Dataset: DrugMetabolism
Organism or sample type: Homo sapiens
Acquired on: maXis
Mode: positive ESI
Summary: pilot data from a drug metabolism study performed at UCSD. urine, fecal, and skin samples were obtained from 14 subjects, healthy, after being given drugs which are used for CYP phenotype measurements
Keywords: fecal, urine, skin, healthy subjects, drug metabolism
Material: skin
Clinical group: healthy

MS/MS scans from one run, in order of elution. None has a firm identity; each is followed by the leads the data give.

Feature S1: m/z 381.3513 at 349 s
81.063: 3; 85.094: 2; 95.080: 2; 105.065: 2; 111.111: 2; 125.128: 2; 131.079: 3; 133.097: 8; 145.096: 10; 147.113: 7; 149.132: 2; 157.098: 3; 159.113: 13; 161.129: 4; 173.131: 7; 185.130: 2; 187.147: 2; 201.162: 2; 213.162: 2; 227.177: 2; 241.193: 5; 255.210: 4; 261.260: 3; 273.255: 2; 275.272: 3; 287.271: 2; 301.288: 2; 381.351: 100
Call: Ion formula C28H45+; adduct and structure open.

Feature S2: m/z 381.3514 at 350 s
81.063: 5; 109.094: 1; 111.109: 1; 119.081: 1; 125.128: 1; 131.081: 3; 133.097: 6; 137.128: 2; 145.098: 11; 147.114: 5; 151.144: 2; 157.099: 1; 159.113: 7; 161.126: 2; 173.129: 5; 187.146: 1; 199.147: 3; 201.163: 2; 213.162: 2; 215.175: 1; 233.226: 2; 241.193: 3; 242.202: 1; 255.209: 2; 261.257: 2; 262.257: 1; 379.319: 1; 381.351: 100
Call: Ion formula C28H45+; adduct and structure open.

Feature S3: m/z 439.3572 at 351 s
109.095: 1; 133.096: 1; 135.113: 1; 137.128: 1; 147.113: 1; 205.194: 1 "C15H25+"; 233.149: 1; 233.187: 1 "C16H25O+"; 269.227: 1 "C20H29+"; 287.235: 1 "C20H31O+"; 301.213: 1 "C20H29O2+"; 421.345: 1 "C30H45O+"; 423.361: 1; 437.337: 1; 439.357: 100 "C30H47O2+ (precursor)"
Call: Ion formula probably C30H47O2+. (p = 0.85).
Structure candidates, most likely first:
Argentatine B, CC1CCC(C(C)(C)O)OC2CC3(C)C4CCC5C(C)(C)C(=O)CCC56CC46CCC3(C)C12 as [M+H-H2O]+: 0.13
Soyasapogenol E, CC1(C)CC(=O)C2(C)CCC3(C)C(=CCC4C5(C)CCC(O)C(C)(CO)C5CCC43C)C2C1 as [M+H-H2O]+: 0.04
CC1(C=O)CCC2(C)CCC3(C)C(=CCC4C5(C)C(=O)CCC(C)(C)C5CCC43C)C2C1 as [M+H]+: 0.03
not listed: 0.80

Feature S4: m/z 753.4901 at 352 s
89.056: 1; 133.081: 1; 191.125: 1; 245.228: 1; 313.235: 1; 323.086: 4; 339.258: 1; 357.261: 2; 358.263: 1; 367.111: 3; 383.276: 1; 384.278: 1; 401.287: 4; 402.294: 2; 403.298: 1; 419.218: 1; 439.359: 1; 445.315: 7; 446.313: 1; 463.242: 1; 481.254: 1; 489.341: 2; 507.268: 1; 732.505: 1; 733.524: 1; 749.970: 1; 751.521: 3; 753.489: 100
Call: Formula candidates: C45H69O9+, score 0.12.

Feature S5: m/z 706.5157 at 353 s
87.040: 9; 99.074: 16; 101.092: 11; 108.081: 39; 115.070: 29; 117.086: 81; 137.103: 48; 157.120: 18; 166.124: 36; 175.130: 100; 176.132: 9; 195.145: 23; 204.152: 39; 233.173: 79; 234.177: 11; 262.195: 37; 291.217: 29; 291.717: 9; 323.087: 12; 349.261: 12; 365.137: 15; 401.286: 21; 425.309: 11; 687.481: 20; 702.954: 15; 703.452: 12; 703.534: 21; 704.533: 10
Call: Ion formula probably C41H73NO6P+. This ion alone may not settle the call. Much of the strong signal is not assigned to this ion.

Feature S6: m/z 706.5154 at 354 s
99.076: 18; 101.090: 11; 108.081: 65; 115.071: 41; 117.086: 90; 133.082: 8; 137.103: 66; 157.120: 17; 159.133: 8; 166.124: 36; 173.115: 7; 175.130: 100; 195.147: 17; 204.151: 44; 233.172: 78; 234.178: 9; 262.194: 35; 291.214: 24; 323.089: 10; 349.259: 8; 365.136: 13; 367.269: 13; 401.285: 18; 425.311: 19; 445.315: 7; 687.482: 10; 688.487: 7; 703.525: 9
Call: Ion formula probably C41H73NO6P+. This ion alone may not settle the call.

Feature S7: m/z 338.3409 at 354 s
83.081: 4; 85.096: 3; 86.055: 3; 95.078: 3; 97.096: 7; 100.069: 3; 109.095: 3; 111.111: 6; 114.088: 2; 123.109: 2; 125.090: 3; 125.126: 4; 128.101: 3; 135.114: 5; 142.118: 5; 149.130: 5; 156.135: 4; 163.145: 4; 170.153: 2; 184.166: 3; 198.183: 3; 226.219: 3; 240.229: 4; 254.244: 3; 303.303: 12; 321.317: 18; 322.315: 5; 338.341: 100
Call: Probably FA 22:1 amide, C22H43NO, as [M+H]+.

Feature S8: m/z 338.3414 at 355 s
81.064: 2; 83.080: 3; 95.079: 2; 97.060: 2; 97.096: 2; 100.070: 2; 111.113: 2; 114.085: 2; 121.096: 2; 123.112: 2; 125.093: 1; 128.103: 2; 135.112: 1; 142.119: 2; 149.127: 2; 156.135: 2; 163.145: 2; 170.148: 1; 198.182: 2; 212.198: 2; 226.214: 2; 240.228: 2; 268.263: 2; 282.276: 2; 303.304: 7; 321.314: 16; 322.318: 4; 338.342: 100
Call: Ion formula C22H44NO+; adduct and structure open. This scan alone may not settle the call.

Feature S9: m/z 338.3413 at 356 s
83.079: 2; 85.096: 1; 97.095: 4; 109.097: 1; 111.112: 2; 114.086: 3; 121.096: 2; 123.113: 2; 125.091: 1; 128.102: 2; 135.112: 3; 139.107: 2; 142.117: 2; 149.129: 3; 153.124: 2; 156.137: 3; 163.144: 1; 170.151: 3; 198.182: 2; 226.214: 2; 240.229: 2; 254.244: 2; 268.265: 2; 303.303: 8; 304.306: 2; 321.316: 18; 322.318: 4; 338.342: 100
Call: Ion formula C22H44NO+; adduct and structure open. This scan alone may not settle the call.

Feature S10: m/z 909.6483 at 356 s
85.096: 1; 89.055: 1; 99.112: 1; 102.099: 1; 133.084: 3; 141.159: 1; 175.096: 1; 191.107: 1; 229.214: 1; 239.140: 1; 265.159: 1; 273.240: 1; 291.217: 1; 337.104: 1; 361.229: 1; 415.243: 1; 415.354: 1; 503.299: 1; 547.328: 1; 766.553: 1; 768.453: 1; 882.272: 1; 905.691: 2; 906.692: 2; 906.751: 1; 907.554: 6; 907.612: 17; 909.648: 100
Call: Ion formula probably C46H94NaO15+. This ion alone may not settle the call.

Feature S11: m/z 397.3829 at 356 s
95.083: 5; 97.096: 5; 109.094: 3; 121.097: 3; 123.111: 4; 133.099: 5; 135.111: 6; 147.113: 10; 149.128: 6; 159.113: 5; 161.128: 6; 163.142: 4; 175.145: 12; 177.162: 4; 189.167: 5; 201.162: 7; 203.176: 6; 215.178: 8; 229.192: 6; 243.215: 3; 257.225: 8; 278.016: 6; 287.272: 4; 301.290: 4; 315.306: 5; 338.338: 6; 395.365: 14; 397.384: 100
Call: Ion formula probably C29H49+. This scan alone may not settle the call.

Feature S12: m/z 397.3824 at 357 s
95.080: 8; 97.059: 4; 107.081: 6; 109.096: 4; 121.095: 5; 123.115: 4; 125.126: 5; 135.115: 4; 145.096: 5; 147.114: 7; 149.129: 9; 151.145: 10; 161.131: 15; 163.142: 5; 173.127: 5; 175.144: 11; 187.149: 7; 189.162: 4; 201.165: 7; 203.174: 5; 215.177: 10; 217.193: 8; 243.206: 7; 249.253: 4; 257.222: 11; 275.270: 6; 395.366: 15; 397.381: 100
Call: Ion formula C29H49+; adduct and structure open.

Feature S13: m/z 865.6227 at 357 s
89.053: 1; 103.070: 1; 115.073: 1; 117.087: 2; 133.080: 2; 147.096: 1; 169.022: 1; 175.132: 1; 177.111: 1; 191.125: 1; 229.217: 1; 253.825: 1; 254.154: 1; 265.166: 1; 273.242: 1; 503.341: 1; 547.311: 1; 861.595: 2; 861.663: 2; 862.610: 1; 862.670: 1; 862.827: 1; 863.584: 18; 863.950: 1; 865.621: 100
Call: Ion formula probably C44H90NaO14+. This ion alone may not settle the call.

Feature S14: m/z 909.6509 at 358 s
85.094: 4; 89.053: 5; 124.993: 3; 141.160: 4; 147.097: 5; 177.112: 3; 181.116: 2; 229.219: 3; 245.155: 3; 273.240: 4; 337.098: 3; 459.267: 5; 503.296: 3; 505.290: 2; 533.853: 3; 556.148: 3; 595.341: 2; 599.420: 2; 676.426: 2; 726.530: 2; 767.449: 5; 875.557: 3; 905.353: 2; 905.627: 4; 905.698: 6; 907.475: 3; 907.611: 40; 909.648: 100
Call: Ion formula probably C46H94NaO15+. This ion alone may not settle the call.

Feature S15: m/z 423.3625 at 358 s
95.080: 6; 109.095: 9; 121.095: 10; 123.112: 5; 133.097: 7; 135.112: 6; 137.128: 6; 163.145: 5; 175.145: 8; 177.161: 4; 189.160: 4; 191.177: 6 "C14H23+"; 193.156: 5 "C13H21O+"; 203.176: 6; 205.154: 6; 205.191: 11; 217.192: 14 "C16H25+"; 219.172: 25 "C15H23O+"; 231.209: 7 "C17H27+"; 245.192: 6; 259.206: 4 "C18H27O+"; 285.220: 5 "C20H29O+"; 313.254: 4 "C22H33O+"; 327.267: 61 "C23H35O+"; 328.274: 12; 339.268: 18 "C24H35O+"; 340.270: 6; 423.362: 100 "C30H47O+ (precursor)"
Call: Ion C30H47O+, likely [M+H]+ of C30H46O; structure open. (p = 0.85)

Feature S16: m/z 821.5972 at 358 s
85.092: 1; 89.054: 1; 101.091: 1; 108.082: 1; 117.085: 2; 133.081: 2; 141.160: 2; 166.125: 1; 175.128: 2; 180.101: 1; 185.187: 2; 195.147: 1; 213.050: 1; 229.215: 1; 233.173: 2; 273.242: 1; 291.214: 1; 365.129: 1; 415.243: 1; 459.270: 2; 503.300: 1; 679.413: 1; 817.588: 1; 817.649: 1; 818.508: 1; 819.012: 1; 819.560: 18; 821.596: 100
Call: Ion formula probably C42H86NaO13+. This ion alone may not settle the call.

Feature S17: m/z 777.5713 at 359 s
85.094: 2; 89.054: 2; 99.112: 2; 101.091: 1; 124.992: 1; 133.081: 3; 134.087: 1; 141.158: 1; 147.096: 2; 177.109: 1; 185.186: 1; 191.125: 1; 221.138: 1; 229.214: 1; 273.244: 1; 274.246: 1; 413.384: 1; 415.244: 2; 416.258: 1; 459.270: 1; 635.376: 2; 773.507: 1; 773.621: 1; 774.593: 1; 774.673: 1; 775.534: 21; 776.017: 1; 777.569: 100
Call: Ion formula probably C40H82NaO12+. This ion alone may not settle the call.

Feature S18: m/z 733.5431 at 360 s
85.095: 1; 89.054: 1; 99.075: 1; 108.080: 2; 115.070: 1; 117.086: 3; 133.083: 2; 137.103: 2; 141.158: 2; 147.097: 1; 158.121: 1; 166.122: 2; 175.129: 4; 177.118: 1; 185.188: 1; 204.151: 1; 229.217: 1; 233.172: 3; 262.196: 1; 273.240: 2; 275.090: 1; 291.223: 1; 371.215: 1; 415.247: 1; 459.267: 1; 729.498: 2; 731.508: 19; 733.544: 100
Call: Ion formula C38H78NaO11+; adduct and structure open. This ion alone may not settle the call.

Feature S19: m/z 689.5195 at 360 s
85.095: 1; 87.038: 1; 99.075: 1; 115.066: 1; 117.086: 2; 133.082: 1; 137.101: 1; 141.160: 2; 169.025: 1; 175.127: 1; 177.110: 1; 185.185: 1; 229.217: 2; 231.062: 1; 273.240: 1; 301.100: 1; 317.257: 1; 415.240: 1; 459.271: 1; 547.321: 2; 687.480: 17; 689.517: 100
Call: Ion formula probably C36H74NaO10+. This ion alone may not settle the call.
